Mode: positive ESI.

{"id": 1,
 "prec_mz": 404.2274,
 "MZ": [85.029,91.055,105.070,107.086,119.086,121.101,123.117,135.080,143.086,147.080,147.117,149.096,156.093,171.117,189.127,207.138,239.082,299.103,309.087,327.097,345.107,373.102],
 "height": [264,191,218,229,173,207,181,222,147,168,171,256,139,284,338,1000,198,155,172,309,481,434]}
C19H34NO8+; most likely C19H30O8 as [M+NH4]+. No structure assigned. Confidence 0.72. CE 27.5.
Structure candidates for C19H30O8 [M+NH4]+, most likely first: CC(=O)C=CC12OC1(C)CC(OC1OC(CO)C(O)C(O)C1O)CC2(C)C (15%); Sonchuionoside C, CC(=O)C=CC1=C(C)C(O)C(OC2OC(CO)C(O)C(O)C2O)CC1(C)C (11%); CC(=O)C=CC1=C(C)C(OC2OC(CO)C(O)C(O)C2O)C(O)CC1(C)C (10%); CC(=O)C=C(O)C1=C(C)CC(OC2OC(CO)C(O)C(O)C2O)CC1(C)C (4%); other (60%)

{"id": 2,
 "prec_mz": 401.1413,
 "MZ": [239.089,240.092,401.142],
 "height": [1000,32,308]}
Ion formula probably C16H26NaO10+. Confidence 0.81. CE 27.5.

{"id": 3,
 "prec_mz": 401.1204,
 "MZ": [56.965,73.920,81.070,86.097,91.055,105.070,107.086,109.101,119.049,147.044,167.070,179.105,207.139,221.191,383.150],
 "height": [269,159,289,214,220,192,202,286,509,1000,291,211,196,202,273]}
Fragments with one fitting formula: 167.070 C9H11O3+, 109.101 C8H13+, 105.070 C8H9+, 86.097 C5H12N+, 81.070 C6H9+. Commonly read as 86.097 (leucine or isoleucine immonium), though other structures fit. CE 27.5.

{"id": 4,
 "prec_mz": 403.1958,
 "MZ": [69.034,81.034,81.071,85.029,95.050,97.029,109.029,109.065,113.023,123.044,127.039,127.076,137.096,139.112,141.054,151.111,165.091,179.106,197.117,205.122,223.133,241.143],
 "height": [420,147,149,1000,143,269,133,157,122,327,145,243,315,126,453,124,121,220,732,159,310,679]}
Losses from the precursor: C6H10O5 to 241.143, C6H12O6 to 223.133. Fragments with one fitting formula: 141.054 C7H9O3+, 137.096 C9H13O+, 123.044 C7H7O2+, 97.029 C5H5O2+, 85.029 C4H5O2+. CE 27.5.

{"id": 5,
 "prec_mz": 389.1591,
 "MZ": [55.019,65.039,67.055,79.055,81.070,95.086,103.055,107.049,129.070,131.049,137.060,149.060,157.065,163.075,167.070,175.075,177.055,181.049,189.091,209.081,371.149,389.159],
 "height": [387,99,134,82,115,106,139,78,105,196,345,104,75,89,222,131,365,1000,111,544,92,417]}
C21H25O7+; most likely C21H24O7 as [M+H]+. No structure assigned. Confidence 0.74. CE 27.5.
Structure candidates for C21H24O7 [M+H]+, most likely first: Medioresil, COc1cc(C2OCC3C(c4cc(OC)c(O)c(OC)c4)OCC23)ccc1O (12%); COc1cc(CC2COCC2C(=O)c2cc(OC)c(O)c(OC)c2)ccc1O (in silico) (11%); other (77%)

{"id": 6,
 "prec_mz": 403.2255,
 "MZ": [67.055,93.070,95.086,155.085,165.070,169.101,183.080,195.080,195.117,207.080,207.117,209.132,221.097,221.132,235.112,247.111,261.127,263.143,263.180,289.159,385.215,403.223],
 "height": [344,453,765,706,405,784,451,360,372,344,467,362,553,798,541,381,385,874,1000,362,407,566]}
Formula candidates: C19H35N2O5S+ (score 0.50, explains 100%); C27H31O3+ (score 0.46, explains 96%). Losses from the precursor: H2O to 385.215. Fragments with one fitting formula: 169.101 C13H13+, 155.085 C12H11+, 95.086 C7H11+, 93.070 C7H9+. CE 27.5.

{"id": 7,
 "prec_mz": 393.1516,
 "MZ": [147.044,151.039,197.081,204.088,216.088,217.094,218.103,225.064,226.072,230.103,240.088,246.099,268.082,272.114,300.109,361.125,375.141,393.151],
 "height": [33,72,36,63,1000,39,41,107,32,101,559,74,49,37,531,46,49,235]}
Tentatively COC(=O)NC(C(=O)OC)C(O)Cc1c(C)nc2n(C)c3nc[nH]c3c(=O)n12 (C16H20N6O6, [M+H]+). Class: Carboxylic acids and derivatives. Confidence 0.65. CE 27.5.
Structure candidates for C16H20N6O6 [M+H]+, most likely first: COC(=O)NC(C(=O)OC)C(O)Cc1c(C)nc2n(C)c3nc[nH]c3c(=O)n12 (65%); COC(=O)NC(CC(O)c1c(C)nc2n(C)c3nc[nH]c3c(=O)n12)C(=O)OC (in silico) (3%); other (32%)

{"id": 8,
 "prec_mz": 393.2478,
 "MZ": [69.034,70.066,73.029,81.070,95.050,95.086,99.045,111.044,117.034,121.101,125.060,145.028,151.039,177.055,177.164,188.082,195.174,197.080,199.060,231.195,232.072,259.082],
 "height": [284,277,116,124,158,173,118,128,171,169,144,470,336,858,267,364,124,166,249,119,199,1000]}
Losses from the precursor: C6H10O5 to 231.195. Fragments with one fitting formula: 125.060 C7H9O2+, 121.101 C9H13+, 111.044 C6H7O2+, 95.086 C7H11+, 95.050 C6H7O+. CE 27.5.

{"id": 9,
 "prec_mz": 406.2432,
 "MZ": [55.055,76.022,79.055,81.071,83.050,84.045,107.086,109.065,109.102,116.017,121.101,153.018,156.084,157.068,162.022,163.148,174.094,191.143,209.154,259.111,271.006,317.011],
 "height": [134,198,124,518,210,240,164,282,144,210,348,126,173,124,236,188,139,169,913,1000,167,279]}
Ion formula C19H36NO8+; adduct and structure open. Confidence 0.97. CE 27.5.

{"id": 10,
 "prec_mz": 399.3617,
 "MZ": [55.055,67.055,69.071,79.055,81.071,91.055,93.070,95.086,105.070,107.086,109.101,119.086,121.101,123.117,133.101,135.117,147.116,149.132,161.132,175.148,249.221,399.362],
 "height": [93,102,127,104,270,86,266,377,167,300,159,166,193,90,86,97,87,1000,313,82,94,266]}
C28H47O+; most likely C28H46O as [M+H]+. No structure assigned. Confidence 0.76. CE 27.5.

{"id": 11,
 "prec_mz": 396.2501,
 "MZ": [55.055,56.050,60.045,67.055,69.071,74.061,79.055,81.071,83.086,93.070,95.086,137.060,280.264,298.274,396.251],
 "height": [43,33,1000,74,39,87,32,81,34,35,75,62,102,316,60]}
A weak lead: SPBP 18:1;O3, C18H38NO6P, [M+H]+. Confidence 0.52. CE 27.5.

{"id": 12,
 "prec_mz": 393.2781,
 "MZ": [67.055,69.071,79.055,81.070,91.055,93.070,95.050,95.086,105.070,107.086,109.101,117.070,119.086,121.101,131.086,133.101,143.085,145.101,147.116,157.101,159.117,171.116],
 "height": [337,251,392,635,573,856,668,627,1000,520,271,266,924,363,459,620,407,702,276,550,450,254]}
C27H37O2+; most likely C27H36O2 as [M+H]+. No structure assigned. Class: Prenol lipids. Confidence 0.74. CE 27.5.
Structure candidates for C27H36O2 [M+H]+, most likely first: 3-hydroxy-10'-apo-alpha-carotenal, CC(C=CC=O)=CC=CC=C(C)C=CC=C(C)C=CC1C(C)=CC(O)CC1(C)C (37%); other (63%)

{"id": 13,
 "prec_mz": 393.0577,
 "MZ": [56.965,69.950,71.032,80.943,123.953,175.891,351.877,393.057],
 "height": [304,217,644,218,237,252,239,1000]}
Reads as inorganic or metal-containing ion. Confidence 0.65. CE 27.5.

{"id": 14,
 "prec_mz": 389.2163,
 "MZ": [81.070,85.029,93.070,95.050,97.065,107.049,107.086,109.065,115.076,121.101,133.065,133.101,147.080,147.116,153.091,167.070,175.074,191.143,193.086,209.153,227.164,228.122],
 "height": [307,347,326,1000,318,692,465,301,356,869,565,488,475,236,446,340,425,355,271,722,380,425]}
Losses from the precursor: C6H10O5 to 227.164, C6H12O6 to 209.153. Fragments with one fitting formula: 133.101 C10H13+, 121.101 C9H13+, 107.086 C8H11+, 107.049 C7H7O+, 95.050 C6H7O+. CE 27.5.

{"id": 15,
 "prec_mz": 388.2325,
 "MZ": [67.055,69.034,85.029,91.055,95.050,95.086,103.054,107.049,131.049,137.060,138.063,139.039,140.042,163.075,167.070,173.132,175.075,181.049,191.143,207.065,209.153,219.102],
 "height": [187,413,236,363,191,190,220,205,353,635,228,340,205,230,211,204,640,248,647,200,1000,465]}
Formula candidates: C19H34NO7+ (score 0.58, explains 75%). Fragments with one fitting formula: 139.039 C7H7O3+, 137.060 C8H9O2+, 107.049 C7H7O+, 103.054 C8H7+, 85.029 C4H5O2+. CE 27.5.

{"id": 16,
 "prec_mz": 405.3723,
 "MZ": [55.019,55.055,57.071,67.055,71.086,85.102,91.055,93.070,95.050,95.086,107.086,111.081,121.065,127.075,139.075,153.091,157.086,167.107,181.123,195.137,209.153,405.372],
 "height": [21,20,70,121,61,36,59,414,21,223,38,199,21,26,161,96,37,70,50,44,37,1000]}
Formula candidates: C27H49O2+ (score 0.85, explains 78%). Fragments with one fitting formula: 167.107 C10H15O2+, 111.081 C7H11O+, 95.086 C7H11+, 93.070 C7H9+, 91.055 C7H7+. CE 27.5.

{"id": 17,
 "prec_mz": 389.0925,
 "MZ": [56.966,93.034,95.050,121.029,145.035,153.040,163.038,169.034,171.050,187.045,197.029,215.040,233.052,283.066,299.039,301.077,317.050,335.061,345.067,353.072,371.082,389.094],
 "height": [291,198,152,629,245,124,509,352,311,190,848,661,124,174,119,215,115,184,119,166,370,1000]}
Losses from the precursor: H2O to 371.082, 2 H2O to 353.072, 3 H2O to 335.061. Fragments with one fitting formula: 95.050 C6H7O+, 93.034 C6H5O+. CE 27.5.

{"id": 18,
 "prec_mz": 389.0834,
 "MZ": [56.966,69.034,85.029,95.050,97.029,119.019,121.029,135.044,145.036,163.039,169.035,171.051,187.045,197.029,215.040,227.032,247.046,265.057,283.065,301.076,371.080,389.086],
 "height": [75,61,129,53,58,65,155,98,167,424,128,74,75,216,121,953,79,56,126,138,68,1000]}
Losses from the precursor: C6H10O5 to 227.032. Fragments with one fitting formula: 97.029 C5H5O2+, 95.050 C6H7O+, 85.029 C4H5O2+. CE 27.5.

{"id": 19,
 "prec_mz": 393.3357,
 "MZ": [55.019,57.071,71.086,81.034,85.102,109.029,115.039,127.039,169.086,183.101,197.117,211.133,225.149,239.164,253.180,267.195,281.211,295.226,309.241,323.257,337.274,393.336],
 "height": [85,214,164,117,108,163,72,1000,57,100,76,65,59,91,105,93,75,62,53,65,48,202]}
Fragments with one fitting formula: 169.086 C9H13O3+, 127.039 C6H7O3+, 115.039 C5H7O3+, 109.029 C6H5O2+, 85.102 C6H13+. CE 27.5.

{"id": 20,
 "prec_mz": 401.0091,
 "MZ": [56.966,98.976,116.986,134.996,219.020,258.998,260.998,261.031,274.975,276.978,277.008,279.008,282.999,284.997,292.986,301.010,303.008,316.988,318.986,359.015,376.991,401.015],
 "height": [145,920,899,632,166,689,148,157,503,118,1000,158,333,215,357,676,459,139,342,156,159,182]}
Probably not a sample metabolite as such: calcium adduct ion, CaC13H15NO9S+. Confidence 0.72. CE 27.5.

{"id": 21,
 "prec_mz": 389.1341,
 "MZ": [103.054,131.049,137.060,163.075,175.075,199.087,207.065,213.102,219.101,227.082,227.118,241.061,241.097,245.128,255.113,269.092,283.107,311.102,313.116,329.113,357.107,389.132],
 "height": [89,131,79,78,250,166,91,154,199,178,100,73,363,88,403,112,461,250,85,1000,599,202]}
C19H21N2O7+; most likely C19H20N2O7 as [M+H]+. No structure assigned. Confidence 0.78. CE 27.5.

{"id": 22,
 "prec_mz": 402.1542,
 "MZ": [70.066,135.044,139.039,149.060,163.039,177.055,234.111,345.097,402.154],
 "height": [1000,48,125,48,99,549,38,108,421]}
Ion formula probably C21H24NO7+. Confidence 0.65. CE 27.5.
Structure candidates for C21H23NO7 [M+H]+, most likely first: Oc1cc(C2Oc3c(c(O)cc(O)c3C3CCN3C3CC3)CC2O)cc(O)c1O (in silico) (11%); other (89%)

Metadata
Source given for the study: Kadsura longipedunculata
Instrument: Q Exactive
Data set: Reference metabolome of Kadsura longipedunculata, several tissues, redundant spectra removed
